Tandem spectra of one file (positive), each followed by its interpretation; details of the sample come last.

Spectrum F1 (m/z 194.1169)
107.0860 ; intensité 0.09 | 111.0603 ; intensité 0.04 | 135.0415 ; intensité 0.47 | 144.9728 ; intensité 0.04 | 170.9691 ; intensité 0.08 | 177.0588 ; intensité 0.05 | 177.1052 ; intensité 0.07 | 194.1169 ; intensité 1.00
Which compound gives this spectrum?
Tentative composition C11H16NO2+. RT 10.8 min.

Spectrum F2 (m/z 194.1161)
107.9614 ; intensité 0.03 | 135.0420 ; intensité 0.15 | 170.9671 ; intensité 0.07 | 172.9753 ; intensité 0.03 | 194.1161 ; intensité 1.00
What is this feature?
Tentative composition C11H16NO2+. A better scan would help confirm this. RT 10.8 min.

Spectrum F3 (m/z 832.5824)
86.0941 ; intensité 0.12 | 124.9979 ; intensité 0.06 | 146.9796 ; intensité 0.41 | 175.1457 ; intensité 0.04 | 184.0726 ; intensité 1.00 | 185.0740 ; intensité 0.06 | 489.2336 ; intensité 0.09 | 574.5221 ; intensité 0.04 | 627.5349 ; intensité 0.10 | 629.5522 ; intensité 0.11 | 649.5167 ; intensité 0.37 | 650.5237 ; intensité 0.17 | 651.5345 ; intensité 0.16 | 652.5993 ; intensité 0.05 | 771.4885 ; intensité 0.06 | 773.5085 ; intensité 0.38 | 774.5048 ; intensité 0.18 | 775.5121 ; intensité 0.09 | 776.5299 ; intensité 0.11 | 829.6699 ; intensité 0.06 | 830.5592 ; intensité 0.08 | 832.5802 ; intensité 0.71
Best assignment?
Tentative composition C46H84NNaO8P+. Class: Glycerophospholipids. Confidence 0.61. RT 11.3 min.
Peak assignments: 832.5802: precursor | 776.5299: C43H78NaO8P+• | 774.5048: C42H74NNaO8P+ | 773.5085: C43H75NaO8P+ | 629.5522: C41H73O4+

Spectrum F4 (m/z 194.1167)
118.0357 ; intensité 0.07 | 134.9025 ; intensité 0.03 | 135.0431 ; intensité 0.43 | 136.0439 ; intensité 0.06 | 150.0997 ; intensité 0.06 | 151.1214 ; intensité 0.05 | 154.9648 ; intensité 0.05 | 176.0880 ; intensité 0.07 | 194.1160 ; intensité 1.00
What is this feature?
Tentative composition C11H16NO2+. Confidence 0.74. RT 11.3 min.
Peak assignments: 194.1160: precursor | 135.0431: C8H7O2+

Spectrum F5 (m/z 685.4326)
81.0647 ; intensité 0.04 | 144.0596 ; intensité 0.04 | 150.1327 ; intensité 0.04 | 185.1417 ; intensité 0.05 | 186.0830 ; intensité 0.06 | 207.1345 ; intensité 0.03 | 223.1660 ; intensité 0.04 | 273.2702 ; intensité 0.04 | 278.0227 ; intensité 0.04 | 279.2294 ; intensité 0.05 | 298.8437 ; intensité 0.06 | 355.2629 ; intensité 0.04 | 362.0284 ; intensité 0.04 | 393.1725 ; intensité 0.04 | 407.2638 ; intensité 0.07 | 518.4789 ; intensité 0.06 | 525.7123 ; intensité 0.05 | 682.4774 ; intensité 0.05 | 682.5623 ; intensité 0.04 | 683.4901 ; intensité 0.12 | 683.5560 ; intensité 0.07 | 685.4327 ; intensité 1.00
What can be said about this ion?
Tentative composition C42H63NaO4P+. This ion alone may not settle the call. RT 11.5 min.

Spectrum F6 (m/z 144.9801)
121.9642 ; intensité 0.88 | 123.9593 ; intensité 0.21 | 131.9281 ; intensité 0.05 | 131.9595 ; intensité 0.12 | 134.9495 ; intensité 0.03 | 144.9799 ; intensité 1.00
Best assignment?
Reads as inorganic or metal-containing ion. Confidence 0.80. RT 11.9 min.

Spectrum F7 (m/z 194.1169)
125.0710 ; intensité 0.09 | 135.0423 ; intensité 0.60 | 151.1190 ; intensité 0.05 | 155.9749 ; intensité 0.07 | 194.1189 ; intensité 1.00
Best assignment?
Tentative composition C11H16NO2+. RT 11.3 min.

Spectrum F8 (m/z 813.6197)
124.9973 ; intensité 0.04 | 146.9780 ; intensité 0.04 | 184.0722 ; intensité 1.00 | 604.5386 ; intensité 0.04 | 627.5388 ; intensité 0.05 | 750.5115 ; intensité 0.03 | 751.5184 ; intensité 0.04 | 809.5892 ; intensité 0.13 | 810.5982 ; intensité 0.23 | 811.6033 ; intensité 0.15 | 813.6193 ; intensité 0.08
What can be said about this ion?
[M+H]+ of PC 38:3, C46H86NO8P. What was isolated is the M+1 isotope of that ion. Confidence 0.90. RT 11.8 min.

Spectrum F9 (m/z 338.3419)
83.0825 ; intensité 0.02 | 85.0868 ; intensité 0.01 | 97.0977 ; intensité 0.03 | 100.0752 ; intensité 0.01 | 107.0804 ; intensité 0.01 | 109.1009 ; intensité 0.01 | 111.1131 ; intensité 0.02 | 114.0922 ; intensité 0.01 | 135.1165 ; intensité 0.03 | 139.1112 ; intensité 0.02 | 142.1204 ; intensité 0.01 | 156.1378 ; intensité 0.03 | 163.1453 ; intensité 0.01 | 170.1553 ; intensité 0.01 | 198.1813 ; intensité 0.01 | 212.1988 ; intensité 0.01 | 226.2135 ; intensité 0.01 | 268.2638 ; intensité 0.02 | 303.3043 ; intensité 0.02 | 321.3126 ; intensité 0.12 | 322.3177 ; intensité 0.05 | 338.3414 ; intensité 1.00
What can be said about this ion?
The ion is C22H44NO+. A better scan would help confirm this. RT 11.6 min.

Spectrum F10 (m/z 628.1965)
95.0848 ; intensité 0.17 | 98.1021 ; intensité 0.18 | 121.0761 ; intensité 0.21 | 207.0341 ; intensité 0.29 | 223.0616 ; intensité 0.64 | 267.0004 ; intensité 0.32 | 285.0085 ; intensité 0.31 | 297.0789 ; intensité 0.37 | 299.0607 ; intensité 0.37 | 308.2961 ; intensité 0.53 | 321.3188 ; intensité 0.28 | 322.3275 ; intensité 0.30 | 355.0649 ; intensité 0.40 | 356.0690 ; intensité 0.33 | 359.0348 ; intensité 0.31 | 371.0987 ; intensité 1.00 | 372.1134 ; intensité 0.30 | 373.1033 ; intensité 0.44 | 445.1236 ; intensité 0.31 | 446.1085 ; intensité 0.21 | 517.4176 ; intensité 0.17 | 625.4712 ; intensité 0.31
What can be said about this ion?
Reads as siloxane background ion. A better scan would help confirm this. Confidence 0.93. RT 11.5 min.

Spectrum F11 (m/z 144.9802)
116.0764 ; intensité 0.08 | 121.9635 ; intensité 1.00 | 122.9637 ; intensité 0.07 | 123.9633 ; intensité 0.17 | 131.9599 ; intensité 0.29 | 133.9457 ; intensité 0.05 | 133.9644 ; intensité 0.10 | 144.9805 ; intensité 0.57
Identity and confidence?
Reads as inorganic or metal-containing ion. Confidence 0.80. RT 11.3 min.

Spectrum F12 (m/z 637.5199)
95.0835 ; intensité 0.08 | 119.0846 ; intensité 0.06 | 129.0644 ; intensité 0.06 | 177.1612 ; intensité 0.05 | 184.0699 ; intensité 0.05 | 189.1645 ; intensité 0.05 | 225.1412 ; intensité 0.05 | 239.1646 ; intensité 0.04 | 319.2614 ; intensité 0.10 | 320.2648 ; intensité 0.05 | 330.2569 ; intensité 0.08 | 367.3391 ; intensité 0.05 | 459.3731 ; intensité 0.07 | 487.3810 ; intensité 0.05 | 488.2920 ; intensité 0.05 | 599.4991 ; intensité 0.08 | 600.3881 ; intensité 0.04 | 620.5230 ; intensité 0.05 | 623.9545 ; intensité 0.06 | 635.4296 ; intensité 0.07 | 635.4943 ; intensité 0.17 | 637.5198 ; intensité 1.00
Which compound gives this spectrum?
The ion at 319.2614 would be the monomer if this is a proton-bound dimer. Small ions: 119.0846 C9H11+. No confident formula. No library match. RT 10.9 min.

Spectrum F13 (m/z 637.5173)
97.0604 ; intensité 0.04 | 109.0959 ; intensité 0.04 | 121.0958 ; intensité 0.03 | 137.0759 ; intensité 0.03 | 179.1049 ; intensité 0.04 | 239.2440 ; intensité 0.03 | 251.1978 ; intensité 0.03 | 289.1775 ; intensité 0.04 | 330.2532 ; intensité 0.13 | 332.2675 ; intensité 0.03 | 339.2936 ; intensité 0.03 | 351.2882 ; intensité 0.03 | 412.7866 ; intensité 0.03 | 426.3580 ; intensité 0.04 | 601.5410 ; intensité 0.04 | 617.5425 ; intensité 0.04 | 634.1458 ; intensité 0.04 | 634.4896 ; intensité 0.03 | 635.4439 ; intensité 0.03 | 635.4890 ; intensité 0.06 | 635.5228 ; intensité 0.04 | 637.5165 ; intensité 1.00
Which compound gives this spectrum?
Mass differences fit HCl to 601.5410. No confident formula. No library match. RT 11.3 min.

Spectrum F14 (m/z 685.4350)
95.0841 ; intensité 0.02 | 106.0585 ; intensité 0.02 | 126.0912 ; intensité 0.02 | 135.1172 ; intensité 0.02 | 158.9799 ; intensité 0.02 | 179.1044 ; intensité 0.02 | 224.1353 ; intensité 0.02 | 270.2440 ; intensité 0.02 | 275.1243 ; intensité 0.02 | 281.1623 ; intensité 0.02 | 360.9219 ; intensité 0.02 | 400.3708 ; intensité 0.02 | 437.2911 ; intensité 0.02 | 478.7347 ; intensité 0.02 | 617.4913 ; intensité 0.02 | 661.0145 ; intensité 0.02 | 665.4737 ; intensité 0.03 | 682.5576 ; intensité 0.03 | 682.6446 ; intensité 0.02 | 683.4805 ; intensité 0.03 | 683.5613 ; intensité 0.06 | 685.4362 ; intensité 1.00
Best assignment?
The ion is C42H63NaO4P+. This ion alone may not settle the call. RT 11.7 min.

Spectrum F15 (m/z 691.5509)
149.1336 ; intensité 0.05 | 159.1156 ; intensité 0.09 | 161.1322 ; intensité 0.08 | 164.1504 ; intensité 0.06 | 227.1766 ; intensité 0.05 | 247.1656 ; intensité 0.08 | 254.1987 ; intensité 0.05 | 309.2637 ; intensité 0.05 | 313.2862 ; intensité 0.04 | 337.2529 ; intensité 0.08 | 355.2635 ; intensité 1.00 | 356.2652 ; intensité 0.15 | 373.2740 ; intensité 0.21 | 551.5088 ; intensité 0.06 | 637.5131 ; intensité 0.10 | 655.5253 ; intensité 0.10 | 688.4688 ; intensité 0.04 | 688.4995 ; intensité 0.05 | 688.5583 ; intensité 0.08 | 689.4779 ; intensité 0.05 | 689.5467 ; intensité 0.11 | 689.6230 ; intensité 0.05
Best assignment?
Tentative composition C42H75O7+. A better scan would help confirm this. Confidence 0.73. RT 11.5 min.
Peak assignments: 655.5253: C42H71O5+ | 373.2740: C24H37O3+ | 355.2635: C24H35O2+ | 337.2529: C24H33O+ | 161.1322: C12H17+

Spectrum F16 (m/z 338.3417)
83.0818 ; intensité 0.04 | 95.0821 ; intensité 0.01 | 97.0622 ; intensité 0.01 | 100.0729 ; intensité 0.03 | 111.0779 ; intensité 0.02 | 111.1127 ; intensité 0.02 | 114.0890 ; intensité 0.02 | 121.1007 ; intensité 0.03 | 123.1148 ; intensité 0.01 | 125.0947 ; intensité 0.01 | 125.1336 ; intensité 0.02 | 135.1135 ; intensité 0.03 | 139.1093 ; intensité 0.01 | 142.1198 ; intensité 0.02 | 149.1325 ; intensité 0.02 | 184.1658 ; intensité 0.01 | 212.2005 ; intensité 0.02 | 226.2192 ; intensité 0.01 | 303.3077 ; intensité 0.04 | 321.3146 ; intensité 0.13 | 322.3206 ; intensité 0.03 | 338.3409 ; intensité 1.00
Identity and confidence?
The ion is C22H44NO+. A better scan would help confirm this. RT 11.5 min.

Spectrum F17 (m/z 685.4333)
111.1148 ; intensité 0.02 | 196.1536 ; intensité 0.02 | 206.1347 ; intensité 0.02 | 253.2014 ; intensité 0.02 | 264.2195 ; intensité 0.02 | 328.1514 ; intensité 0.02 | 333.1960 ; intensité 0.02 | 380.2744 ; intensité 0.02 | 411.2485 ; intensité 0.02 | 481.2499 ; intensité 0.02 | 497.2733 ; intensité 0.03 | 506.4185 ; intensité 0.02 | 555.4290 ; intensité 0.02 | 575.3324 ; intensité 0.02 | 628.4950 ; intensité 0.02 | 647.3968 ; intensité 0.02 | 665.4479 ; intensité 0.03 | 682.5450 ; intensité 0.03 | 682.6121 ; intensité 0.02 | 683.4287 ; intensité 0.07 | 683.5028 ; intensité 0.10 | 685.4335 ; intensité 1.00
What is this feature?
The ion is C42H63NaO4P+. This ion alone may not settle the call. RT 11.6 min.

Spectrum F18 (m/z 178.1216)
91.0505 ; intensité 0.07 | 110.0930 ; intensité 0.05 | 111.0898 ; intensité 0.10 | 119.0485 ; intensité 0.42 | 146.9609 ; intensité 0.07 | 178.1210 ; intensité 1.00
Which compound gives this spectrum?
Mass differences fit C3H9N to 119.0485. Candidate ion formulas, none certain: C11H16NO+ (score 0.20, explains 38%). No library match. RT 11.3 min.

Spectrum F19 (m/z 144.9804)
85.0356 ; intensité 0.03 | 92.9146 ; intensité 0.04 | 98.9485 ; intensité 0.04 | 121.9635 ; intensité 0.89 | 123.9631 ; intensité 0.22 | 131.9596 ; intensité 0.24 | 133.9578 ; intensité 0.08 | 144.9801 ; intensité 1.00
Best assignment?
Reads as inorganic or metal-containing ion. Confidence 0.80. RT 11.9 min.

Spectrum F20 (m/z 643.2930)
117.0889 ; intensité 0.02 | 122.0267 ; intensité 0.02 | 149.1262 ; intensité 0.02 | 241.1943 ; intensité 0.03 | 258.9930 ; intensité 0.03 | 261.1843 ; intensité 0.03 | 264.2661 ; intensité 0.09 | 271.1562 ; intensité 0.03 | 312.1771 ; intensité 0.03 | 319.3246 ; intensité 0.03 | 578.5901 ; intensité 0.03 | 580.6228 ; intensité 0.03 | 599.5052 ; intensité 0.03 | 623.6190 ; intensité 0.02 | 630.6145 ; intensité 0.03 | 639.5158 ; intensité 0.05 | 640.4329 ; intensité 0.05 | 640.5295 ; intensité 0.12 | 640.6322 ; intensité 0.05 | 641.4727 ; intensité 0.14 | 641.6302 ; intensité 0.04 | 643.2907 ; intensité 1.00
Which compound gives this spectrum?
Tentative composition C33H50NaO7P2+. This ion alone may not settle the call. RT 11.8 min.

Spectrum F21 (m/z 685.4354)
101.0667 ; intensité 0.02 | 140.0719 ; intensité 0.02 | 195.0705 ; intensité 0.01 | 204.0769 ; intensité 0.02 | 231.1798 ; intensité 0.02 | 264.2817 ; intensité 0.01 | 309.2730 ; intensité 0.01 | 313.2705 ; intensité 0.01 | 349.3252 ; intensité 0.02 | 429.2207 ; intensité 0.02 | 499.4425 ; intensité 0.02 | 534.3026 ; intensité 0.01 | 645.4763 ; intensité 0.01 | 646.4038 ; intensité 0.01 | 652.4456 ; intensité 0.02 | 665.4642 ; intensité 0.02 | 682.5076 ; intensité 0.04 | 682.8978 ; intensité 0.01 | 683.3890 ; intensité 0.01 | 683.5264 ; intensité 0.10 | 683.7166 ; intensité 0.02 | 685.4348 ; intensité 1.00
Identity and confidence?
The ion is C42H63NaO4P+. This ion alone may not settle the call. RT 11.7 min.

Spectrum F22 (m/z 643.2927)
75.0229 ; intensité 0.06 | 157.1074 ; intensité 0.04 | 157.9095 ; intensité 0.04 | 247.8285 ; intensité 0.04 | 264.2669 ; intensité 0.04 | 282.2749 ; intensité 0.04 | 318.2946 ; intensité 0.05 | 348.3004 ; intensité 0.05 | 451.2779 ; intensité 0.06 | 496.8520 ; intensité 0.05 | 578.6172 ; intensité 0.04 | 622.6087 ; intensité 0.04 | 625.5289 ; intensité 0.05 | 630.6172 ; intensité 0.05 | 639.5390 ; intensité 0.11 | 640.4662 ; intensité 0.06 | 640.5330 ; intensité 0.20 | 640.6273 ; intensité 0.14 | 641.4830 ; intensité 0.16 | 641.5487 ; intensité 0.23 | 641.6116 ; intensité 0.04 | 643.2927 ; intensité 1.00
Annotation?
The ion is C33H50NaO7P2+. This ion alone may not settle the call. RT 11.8 min.

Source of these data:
Sample origin: Mus musculus
Acquired on: maXis
Time: 11 months
Material: feces
Extract: ethanol-water (9:1)
Treatment: high-fat diet
Antibiotics: none
Health: NASH, HCC, no IgA
Method: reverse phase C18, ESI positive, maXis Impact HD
Strain: C57Bl/6
Genotype: Iga knockout
Title: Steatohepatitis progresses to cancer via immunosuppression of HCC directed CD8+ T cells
